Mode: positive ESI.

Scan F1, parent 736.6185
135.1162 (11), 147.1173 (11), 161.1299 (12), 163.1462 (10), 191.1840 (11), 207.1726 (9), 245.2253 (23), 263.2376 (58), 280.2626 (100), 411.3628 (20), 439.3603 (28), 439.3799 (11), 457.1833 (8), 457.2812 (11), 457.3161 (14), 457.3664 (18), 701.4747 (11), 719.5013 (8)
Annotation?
Low-mass fragments fit 147.1173 C11H15+. No formula scored well. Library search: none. Elutes at 8.4 min.

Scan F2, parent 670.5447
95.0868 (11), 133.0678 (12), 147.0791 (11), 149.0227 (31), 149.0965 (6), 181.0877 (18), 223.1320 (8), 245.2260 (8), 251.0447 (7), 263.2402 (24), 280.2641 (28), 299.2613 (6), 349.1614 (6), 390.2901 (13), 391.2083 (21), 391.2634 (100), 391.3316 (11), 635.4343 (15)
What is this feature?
Ion formula probably C35H76NO10+. The call may need more than this one scan. Elutes at 8.4 min.

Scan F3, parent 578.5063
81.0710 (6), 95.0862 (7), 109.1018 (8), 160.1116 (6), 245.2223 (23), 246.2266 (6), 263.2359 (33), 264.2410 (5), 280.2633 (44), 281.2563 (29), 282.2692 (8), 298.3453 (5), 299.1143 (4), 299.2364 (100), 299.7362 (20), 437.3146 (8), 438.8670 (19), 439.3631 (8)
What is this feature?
Low-mass fragments fit 160.1116 C11H14N+, 109.1018 C8H13+, 95.0862 C7H11+, 81.0710 C6H9+. No formula scored well. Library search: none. Elutes at 8.4 min.

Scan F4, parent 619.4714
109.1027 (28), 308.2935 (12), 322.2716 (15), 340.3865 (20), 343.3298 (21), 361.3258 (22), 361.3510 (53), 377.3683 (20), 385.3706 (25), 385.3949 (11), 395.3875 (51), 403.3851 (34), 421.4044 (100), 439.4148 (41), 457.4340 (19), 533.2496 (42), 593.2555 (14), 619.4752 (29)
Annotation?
No formula scored well. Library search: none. Elutes at 8.4 min.

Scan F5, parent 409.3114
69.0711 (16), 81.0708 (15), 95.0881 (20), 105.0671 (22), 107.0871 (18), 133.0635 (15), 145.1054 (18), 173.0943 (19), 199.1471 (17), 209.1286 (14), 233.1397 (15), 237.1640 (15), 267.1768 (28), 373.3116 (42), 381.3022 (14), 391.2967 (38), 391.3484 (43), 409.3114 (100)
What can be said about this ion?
Low-mass fragments fit 81.0708 C6H9+. No formula scored well. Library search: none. Elutes at 8.5 min.

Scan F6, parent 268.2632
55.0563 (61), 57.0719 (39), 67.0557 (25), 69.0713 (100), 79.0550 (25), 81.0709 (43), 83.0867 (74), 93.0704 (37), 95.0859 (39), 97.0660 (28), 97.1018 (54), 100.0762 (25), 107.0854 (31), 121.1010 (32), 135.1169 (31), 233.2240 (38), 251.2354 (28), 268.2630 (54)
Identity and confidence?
Composition C17H34NO+; not identified further. Likely class: Fatty Acyls. Confidence 1.00. Elutes at 8.5 min.
Peak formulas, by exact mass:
  m/z 268.2630 C17H34NO+ (precursor)
  m/z 251.2354 C17H31O+
  m/z 135.1169 C10H15+
  m/z 121.1010 C9H13+
  m/z 107.0854 C8H11+
  m/z 100.0762 C5H10NO+
  m/z 97.1018 C7H13+
  m/z 95.0859 C7H11+
  m/z 93.0704 C7H9+
  m/z 83.0867 C6H11+
  m/z 81.0709 C6H9+
  m/z 79.0550 C6H7+

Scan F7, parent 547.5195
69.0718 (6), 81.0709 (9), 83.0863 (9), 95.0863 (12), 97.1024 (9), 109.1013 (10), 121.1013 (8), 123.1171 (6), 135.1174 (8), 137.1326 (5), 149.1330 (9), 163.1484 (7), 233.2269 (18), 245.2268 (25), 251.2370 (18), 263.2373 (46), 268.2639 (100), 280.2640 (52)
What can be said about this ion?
Formula candidates: C35H67N2O2+, score 0.58. Under C35H67N2O2+: peaks explained: 280.2640 C18H34NO+, 268.2639 C17H34NO+, 263.2373 C18H31O+, 251.2370 C17H31O+, 245.2268 C18H29+, 233.2269 C17H29+, 163.1484 C12H19+, 149.1330 C11H17+, 137.1326 C10H17+, 135.1174 C10H15+, 123.1171 C9H15+, 121.1013 C9H13+, 109.1013 C8H13+, 97.1024 C7H13+, 95.0863 C7H11+, 83.0863 C6H11+, 81.0709 C6H9+. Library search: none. Elutes at 8.5 min.

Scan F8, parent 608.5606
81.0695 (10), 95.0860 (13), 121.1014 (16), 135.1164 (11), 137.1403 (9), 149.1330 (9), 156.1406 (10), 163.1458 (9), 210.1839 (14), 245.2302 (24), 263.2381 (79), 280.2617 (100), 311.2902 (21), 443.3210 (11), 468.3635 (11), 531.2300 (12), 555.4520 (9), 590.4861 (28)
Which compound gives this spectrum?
Formula candidates: C38H74NO4+, score 0.71. Under C38H74NO4+: fragment formulas: 280.2617 C18H34NO+, 263.2381 C18H31O+, 149.1330 C11H17+, 135.1164 C10H15+, 121.1014 C9H13+, 95.0860 C7H11+, 81.0695 C6H9+. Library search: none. Elutes at 8.5 min.

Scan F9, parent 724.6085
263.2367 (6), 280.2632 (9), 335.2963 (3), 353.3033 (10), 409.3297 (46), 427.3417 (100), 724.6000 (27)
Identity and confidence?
Formula candidates: C43H82NO7+, score 0.76. If right, neutral C43H81NO7, [M+H]+. Under C43H82NO7+: main product ions: 427.3417 C25H47O5+, 409.3297 C25H45O4+, 353.3033 C22H41O3+, 280.2632 C18H34NO+, 263.2367 C18H31O+. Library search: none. Elutes at 8.5 min.

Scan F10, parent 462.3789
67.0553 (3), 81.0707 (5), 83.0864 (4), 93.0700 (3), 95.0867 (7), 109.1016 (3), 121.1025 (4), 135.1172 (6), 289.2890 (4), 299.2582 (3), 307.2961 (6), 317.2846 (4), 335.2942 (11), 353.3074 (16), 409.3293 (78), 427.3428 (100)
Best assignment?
Probably MG 22:1;O2, C25H48O6, as [M+NH4]+. Confidence 0.75. Elutes at 8.5 min.
Peak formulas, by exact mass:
  m/z 427.3428 C25H47O5+
  m/z 409.3293 C25H45O4+
  m/z 353.3074 C22H41O3+
  m/z 335.2942 C22H39O2+
  m/z 317.2846 C22H37O+
  m/z 135.1172 C10H15+
  m/z 95.0867 C7H11+
  m/z 81.0707 C6H9+

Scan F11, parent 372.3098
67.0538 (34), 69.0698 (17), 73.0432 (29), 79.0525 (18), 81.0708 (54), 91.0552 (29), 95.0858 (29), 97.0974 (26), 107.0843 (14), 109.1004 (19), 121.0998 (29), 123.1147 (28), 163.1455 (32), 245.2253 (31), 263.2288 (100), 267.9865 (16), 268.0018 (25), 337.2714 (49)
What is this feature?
Composition C21H42NO4+; not identified further. Elutes at 8.5 min.

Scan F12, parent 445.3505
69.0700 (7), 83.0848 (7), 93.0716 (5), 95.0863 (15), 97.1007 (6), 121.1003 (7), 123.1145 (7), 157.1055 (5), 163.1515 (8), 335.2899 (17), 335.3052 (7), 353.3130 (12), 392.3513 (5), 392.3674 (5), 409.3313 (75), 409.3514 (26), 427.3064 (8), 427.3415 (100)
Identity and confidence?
A weak lead: MG 22:1;O2, C25H48O6, [M+H]+. A better scan would help confirm this. Confidence 0.53. Elutes at 8.5 min.
Peak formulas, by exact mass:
  m/z 427.3415 C25H47O5+
  m/z 409.3313 C25H45O4+
  m/z 121.1003 C9H13+
  m/z 97.1007 C7H13+
  m/z 95.0863 C7H11+
  m/z 83.0848 C6H11+
  m/z 69.0700 C5H9+

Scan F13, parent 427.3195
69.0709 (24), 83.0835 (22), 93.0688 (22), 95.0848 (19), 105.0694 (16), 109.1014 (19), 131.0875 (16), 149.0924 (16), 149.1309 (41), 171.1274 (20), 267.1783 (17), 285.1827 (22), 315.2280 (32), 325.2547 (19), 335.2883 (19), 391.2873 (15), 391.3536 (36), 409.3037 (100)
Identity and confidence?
Low-mass fragments fit 109.1014 C8H13+, 105.0694 C8H9+, 69.0709 C5H9+. No formula scored well. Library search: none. Elutes at 8.5 min.

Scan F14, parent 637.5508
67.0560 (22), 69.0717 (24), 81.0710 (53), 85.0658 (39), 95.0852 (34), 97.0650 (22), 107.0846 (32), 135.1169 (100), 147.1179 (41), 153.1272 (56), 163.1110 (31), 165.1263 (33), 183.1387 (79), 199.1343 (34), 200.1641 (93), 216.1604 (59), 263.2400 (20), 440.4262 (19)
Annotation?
Ion formula probably C38H73N2O5+. A better scan would help confirm this. Confidence 0.72. Elutes at 8.5 min.
Peak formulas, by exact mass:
  m/z 216.1604 C11H22NO3+
  m/z 200.1641 C11H22NO2+
  m/z 199.1343 C11H19O3+
  m/z 183.1387 C11H19O2+
  m/z 163.1110 C11H15O+
  m/z 153.1272 C10H17O+
  m/z 147.1179 C11H15+
  m/z 135.1169 C10H15+
  m/z 107.0846 C8H11+
  m/z 97.0650 C6H9O+
  m/z 95.0852 C7H11+
  m/z 85.0658 C5H9O+
  m/z 81.0710 C6H9+

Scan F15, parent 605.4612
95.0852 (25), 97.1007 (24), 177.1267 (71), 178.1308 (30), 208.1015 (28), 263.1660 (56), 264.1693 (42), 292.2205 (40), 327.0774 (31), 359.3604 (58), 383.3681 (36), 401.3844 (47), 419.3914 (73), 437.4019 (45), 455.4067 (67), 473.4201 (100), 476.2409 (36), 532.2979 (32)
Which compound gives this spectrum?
Mass differences fit C5H8O4 to 473.4201. Low-mass fragments fit 97.1007 C7H13+, 95.0852 C7H11+. No formula scored well. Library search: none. Elutes at 8.5 min.

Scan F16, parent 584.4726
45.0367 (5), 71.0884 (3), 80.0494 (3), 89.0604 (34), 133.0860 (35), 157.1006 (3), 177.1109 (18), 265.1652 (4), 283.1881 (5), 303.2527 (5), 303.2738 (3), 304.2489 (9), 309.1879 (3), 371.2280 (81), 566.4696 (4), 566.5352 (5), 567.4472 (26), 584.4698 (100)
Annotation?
Ion C30H66NO9+, likely [M+NH4]+ of C30H62O9; structure open. Confidence 0.78. Elutes at 8.6 min.
Possible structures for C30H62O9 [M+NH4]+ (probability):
  CCCCCCCCCCCCCCOCCOCCOCCOCCOCCOCCOCCOCCO, p=0.43
  CCCCCCCCCCCCC(C)OCCOCCOCCOCCOCCOCCOCCOCCO (in silico), p=0.05
  none of these, p=0.52
Peak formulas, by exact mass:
  m/z 584.4698 C30H66NO9+ (precursor)
  m/z 567.4472 C30H63O9+
  m/z 371.2280 C16H35O9+
  m/z 304.2489 C16H34NO4+
  m/z 303.2527 C17H35O4+
  m/z 265.1652 C12H25O6+
  m/z 133.0860 C6H13O3+
  m/z 89.0604 C4H9O2+

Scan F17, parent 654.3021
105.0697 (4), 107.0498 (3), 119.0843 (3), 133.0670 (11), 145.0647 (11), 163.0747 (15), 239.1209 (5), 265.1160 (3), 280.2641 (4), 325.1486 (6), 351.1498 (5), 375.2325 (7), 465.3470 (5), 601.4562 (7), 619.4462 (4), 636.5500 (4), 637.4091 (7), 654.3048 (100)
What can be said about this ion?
Low-mass fragments fit 107.0498 C7H7O+, 105.0697 C8H9+. No formula scored well. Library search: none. Elutes at 8.6 min.

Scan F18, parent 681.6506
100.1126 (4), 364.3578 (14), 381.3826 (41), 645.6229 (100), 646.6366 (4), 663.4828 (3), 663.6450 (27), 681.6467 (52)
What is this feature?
Ion C42H85N2O4+, likely [M+H]+ of C42H84N2O4; structure open. Elutes at 8.6 min.

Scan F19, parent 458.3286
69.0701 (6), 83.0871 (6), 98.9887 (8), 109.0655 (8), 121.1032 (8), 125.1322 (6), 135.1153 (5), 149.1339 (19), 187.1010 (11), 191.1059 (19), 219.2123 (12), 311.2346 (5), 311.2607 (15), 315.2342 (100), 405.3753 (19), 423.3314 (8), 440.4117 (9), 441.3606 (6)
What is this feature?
Low-mass fragments fit 125.1322 C9H17+, 109.0655 C7H9O+, 69.0701 C5H9+. No formula scored well. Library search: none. Elutes at 8.6 min.

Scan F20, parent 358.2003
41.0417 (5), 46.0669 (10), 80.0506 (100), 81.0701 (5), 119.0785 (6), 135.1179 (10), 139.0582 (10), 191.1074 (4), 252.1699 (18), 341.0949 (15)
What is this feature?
Ion formula probably C21H28NO4+. Confidence 0.62. Elutes at 8.6 min.
Peak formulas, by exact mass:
  m/z 135.1179 C10H15+
  m/z 81.0701 C6H9+
  m/z 80.0506 C5H6N+

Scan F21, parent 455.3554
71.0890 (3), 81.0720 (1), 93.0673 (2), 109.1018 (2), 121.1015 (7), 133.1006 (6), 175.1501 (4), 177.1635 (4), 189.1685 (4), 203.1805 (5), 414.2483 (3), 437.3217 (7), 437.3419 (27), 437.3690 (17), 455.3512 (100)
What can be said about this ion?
Ion formula probably C30H47O3+. A better scan would help confirm this. Confidence 0.83. Elutes at 8.6 min.
Possible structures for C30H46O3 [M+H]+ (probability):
  Ganoderic Acid Y, CC(=CCCC(C)C1CCC2(C)C3=CCC4C(C)(CCC(O)C4(C)C)C3=CCC12C)C(=O)O, p=0.13
  Masticadienonic acid, CC(=CCCC(C)C1CCC2(C)C3=CCC4C(C)(C)C(=O)CCC4(C)C3CCC12C)C(=O)O, p=0.04
  Astrahygrone, CC1CCC(C(C)C2CCC3(C)C4=C(CCC23C)C2(C)CCC(=O)C(C)(C)C2CC4)OC1=O, p=0.03
  CC(=CCCC(C)C1CCC2(C)C3CCC4C(C)(C)C(=O)CCC4(C)C3=CCC12C)C(=O)O, p=0.03
  none of these, p=0.77
Peak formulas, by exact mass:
  m/z 455.3512 C30H47O3+ (precursor)
  m/z 437.3419 C30H45O2+
  m/z 203.1805 C15H23+
  m/z 177.1635 C13H21+
  m/z 133.1006 C10H13+
  m/z 121.1015 C9H13+
  m/z 109.1018 C8H13+

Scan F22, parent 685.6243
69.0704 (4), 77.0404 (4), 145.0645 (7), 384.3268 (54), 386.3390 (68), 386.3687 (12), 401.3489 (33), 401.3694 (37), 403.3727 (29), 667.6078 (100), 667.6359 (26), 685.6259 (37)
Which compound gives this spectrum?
Ion formula probably C44H81N2O3+. A better scan would help confirm this. Elutes at 8.6 min.

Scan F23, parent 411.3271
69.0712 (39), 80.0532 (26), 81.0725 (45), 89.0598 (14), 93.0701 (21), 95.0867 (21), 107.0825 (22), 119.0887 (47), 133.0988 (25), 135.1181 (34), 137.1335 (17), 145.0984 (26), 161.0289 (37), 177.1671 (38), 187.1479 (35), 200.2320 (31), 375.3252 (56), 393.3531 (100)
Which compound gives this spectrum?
Ion formula probably C28H43O2+. A better scan would help confirm this. Elutes at 8.6 min.

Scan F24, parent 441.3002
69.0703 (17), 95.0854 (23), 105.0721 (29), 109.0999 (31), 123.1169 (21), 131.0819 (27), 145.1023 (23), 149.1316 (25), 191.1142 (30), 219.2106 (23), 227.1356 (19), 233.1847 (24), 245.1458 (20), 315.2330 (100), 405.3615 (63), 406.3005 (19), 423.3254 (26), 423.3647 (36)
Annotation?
Ion formula probably C28H41O4+. Elutes at 8.6 min.

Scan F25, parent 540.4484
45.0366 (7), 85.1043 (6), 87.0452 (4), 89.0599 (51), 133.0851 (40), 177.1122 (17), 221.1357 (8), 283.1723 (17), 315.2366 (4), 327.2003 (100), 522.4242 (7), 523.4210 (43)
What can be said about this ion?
Ion C28H62NO8+, likely [M+NH4]+ of C28H58O8; structure open. Confidence 0.85. Elutes at 8.6 min.
Possible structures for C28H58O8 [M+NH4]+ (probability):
  CCCCCCCCCCCCCCOCCOCCOCCOCCOCCOCCOCCO, p=0.26
  CCCCCCCCCCCCC(C)OCCOCCOCCOCCOCCOCCOCCO (in silico), p=0.06
  none of these, p=0.68
Peak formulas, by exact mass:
  m/z 523.4210 C28H59O8+
  m/z 327.2003 C14H31O8+

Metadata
Instrument: TripleTOF 5600
Run type: pooled QC
Method: positive mode, TripleTOF 5600
Dataset: Nitrogen deposition soil samples
Repository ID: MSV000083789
